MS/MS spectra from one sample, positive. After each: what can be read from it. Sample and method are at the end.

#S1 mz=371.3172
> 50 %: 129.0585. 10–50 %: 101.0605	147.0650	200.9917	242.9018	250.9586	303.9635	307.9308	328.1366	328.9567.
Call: Composition C22H43O4+; not identified further. A better scan would help confirm this. Some main peaks are unassigned, so the spectrum may be mixed. Elutes at 2.7 min.

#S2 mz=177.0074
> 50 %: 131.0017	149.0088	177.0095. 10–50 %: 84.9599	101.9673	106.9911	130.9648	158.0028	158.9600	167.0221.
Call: Likely iron adduct ion: FeC4H11NO3+. A better scan would help confirm this. Elutes at 2.8 min.

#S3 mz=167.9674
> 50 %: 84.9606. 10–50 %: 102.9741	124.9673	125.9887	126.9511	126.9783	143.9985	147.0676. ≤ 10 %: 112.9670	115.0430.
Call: Likely inorganic or metal-containing ion. Elutes at 2.8 min.

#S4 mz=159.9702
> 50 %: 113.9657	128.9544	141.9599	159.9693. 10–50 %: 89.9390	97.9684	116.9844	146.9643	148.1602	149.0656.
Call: Losses from the precursor: H2O to 141.9599, CH2O2 to 113.9657. Elutes at 2.8 min.

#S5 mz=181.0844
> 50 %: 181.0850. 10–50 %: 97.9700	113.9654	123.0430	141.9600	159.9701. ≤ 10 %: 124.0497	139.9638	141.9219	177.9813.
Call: Likely inorganic or metal-containing ion. A better scan would help confirm this. Elutes at 3.1 min.

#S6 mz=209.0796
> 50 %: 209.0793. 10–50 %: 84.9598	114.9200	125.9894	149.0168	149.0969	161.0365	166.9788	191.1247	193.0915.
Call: Ion formula probably C9H14NaO4+. This spectrum alone may not be enough to confirm it. Some main peaks are unassigned, so the spectrum may be mixed. Elutes at 3.1 min.

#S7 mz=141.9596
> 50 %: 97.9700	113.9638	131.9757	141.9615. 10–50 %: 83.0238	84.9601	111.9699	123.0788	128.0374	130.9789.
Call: Likely inorganic or metal-containing ion. Elutes at 3.2 min.

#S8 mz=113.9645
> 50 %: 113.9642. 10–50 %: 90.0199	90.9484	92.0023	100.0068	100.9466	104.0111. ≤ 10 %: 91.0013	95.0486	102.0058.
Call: Likely iron adduct ion: FeC2H4NO+. A better scan would help confirm this. Elutes at 3.2 min.

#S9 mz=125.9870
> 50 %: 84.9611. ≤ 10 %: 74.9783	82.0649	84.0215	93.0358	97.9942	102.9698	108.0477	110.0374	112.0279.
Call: Likely inorganic or metal-containing ion. Elutes at 3.2 min.

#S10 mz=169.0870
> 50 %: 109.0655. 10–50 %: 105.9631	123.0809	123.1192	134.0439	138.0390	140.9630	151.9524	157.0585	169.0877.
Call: Composition C9H13O3+; not identified further. A better scan would help confirm this. Some main peaks are unassigned, so the spectrum may be mixed. Elutes at 3.3 min.

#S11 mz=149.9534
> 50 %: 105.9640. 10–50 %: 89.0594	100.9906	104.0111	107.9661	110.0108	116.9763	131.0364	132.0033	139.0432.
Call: Losses from the precursor: CO2 to 105.9640. Elutes at 3.3 min.

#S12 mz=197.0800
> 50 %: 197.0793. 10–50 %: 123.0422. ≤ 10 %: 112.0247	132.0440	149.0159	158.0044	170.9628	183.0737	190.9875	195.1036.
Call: Not annotated. Elutes at 3.4 min.

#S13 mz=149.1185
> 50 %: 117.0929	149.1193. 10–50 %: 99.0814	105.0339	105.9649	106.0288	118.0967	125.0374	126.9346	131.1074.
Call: Losses from the precursor: CH4O to 117.0929. Elutes at 3.5 min.

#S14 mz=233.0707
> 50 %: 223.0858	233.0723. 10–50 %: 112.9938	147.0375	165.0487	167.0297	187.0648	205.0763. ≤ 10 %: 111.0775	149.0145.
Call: Ion formula probably C15H9N2O+. A better scan would help confirm this. Elutes at 3.5 min.

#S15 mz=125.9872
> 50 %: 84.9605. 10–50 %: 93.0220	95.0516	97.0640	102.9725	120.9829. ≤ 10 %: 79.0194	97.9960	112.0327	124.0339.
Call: Likely inorganic or metal-containing ion. A better scan would help confirm this. Elutes at 3.6 min.

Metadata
MS platform: maXis 4G
Study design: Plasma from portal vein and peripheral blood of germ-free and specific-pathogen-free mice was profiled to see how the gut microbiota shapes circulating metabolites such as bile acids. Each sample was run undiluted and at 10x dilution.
Run type: blank
Project: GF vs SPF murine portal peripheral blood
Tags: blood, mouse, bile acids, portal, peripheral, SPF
